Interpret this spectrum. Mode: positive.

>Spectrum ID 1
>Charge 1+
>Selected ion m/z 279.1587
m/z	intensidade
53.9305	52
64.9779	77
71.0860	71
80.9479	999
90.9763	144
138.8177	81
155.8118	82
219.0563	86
Composition C16H23O4+; not identified further. This scan alone may not settle the call. Some main peaks are unassigned, so the spectrum may be mixed. It comes off at 405 s.

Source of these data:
Organism: Rattus
Instrument: Q Exactive
Preparation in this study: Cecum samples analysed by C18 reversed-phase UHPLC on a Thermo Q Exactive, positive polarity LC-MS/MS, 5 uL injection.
Run type: standard
Method: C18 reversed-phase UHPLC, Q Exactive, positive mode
Material: standard mix
Project: SEED - Rat Cecum
Accession: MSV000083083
